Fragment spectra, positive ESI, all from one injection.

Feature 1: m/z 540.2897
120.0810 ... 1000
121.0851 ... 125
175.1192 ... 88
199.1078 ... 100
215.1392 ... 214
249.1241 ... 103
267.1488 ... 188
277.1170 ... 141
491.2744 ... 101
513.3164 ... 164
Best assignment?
Low-mass fragments fit 120.0810 C8H10N+. Commonly read as 120.0810 (phenylalanine immonium), though other structures fit. RT 200 s.

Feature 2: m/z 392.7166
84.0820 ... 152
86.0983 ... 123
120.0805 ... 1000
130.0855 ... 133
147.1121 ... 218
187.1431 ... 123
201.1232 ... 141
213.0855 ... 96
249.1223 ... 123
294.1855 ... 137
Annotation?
Low-mass fragments fit 120.0805 C8H10N+. Commonly read as 120.0805 (phenylalanine immonium), though other structures fit. RT 201 s.

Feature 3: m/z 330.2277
67.0545 ... 88 "C5H7+"
109.1012 ... 1000 "C8H13+"
110.1049 ... 106
127.1106 ... 352
144.1009 ... 107
145.0502 ... 65 "C6H9O4+"
159.1180 ... 50
255.1117 ... 82
271.1549 ... 51 "C14H23O5+"
330.2261 ... 348 "precursor"
Identity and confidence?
Best ion formula, uncertain: C17H32NO5+. A better scan would help confirm this. RT 225 s.

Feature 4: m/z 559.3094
70.0658 ... 163 "C4H8N+"
116.0721 ... 163
183.1141 ... 135
200.1400 ... 408 "C9H18N3O2+"
209.0919 ... 176 "C10H13N2O3+"
213.1229 ... 1000 "C10H17N2O3+"
214.1240 ... 363
227.1011 ... 369 "C8H13N5O3+•"
228.1319 ... 199
315.0225 ... 583
Annotation?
C24H43N6O9+; most likely C24H42N6O9 as [M+H]+. No structure assigned. A better scan would help confirm this. RT 183 s.

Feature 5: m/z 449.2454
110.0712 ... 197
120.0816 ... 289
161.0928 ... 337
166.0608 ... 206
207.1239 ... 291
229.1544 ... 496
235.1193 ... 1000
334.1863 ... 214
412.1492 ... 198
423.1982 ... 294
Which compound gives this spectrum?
Likely magnesium adduct ion: MgC17H37N4O8+. RT 210 s.

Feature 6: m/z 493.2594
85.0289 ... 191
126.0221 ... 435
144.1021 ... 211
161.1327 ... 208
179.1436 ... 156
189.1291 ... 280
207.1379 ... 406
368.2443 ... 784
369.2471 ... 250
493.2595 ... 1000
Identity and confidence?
Low-mass fragments fit 161.1327 C12H17+, 144.1021 C7H14NO2+, 85.0289 C4H5O2+. RT 222 s.

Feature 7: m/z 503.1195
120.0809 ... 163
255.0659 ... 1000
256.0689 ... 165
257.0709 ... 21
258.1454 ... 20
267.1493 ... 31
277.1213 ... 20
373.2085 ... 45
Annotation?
Low-mass fragments fit 120.0809 C8H10N+. Commonly read as 120.0809 (phenylalanine immonium), though other structures fit. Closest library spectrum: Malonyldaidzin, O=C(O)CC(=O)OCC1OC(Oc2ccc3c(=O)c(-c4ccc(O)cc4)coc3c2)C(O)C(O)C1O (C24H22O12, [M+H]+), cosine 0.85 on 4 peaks; too weak to name it. RT 201 s.

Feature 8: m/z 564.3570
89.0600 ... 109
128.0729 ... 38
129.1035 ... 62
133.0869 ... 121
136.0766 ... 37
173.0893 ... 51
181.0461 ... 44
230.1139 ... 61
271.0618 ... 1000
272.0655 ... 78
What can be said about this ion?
Best ion formula, uncertain: C24H54NO13+. A better scan would help confirm this. RT 199 s.

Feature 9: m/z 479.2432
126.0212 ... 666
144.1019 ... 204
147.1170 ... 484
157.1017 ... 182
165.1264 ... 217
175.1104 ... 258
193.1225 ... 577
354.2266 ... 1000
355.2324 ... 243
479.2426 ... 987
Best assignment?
Low-mass fragments fit 157.1017 C12H13+, 147.1170 C11H15+, 144.1019 C7H14NO2+. RT 205 s.

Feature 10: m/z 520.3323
89.0602 ... 746 "C4H9O2+"
133.0856 ... 1000 "C6H13O3+"
173.0922 ... 110
177.1129 ... 426 "C8H17O4+"
255.0640 ... 85
271.0601 ... 440
451.2671 ... 86
503.3097 ... 140
504.3121 ... 120
518.2549 ... 85
Identity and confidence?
Likely undecaethylene glycol, OCCOCCOCCOCCOCCOCCOCCOCCOCCOCCOCCO (C22H46O12, [M+NH4]+). Class: Organooxygen compounds. RT 192 s.
Possible structures for C22H46O12 [M+NH4]+ (probability): undecaethylene glycol, OCCOCCOCCOCCOCCOCCOCCOCCOCCOCCOCCO 0.71 | none of these 0.29

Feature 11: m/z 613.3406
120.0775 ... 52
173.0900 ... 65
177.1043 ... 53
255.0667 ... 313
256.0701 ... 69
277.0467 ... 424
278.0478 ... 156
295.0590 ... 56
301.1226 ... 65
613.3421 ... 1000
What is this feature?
[M+Na]+ of C26H54O14; best candidate, uncertain: HO-PEG13-OH, OCCOCCOCCOCCOCCOCCOCCOCCOCCOCCOCCOCCOCCO. Another ion of the same compound would help confirm this. RT 204 s.

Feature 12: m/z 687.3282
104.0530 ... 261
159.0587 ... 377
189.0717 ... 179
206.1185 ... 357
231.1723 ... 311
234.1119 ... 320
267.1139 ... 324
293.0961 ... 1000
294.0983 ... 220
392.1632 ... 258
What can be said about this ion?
Not annotated. RT 194 s.

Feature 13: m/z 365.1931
84.0810 ... 674 "C5H10N+"
95.0856 ... 245 "C7H11+"
123.0812 ... 1000 "C8H11O+"
130.0857 ... 428 "C6H12NO2+"
147.1129 ... 174 "C6H15N2O2+"
171.0839 ... 517 "C9H15OS+"
219.0871 ... 437 "C10H19OS2+"
254.1575 ... 359 "C14H24NOS+"
317.1881 ... 214 "C15H29N2O3S+"
365.1895 ... 96 "precursor"
Best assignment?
C16H33N2O3S2+; most likely C16H32N2O3S2 as [M+H]+. No structure assigned. Class: Carboxylic acids and derivatives. RT 226 s.
Possible structures for C16H32N2O3S2 [M+H]+ (probability): CSCCC(CCCCC(=O)NCCCCC(N)C(=O)O)SC (in silico) 0.18 | none of these 0.82

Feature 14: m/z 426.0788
120.0808 ... 279 "C8H10N+"
136.0760 ... 219 "C8H10NO+"
150.0918 ... 426 "C9H12NO+"
151.0989 ... 399 "C9H13NO+•"
165.0661 ... 521 "C8H9N2O2+"
182.0636 ... 1000 "C9H12NOS+"
183.0669 ... 135
313.1412 ... 175 "C17H19N3O3+•"
346.1218 ... 815 "C17H20N3O3S+"
347.1262 ... 158
What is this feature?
C17H20N3O6S2+; most likely C17H19N3O6S2 as [M+H]+. No structure assigned. RT 182 s.

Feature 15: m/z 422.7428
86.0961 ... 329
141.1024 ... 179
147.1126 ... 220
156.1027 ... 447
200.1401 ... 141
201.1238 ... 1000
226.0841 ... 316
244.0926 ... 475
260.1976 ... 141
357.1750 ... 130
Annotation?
Low-mass fragments fit 147.1126 C6H15N2O2+, 141.1024 C7H13N2O+, 86.0961 C5H12N+. Commonly read as 86.0961 (leucine or isoleucine immonium), though other structures fit. RT 197 s.

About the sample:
Organism: Acinonyx jubatus
Acquired on: maXis
This injection: method: C18 UHPLC, maXis Q-TOF, positive mode; extract: 50% methanol; treatment: beef-only diet; material: feces
Title: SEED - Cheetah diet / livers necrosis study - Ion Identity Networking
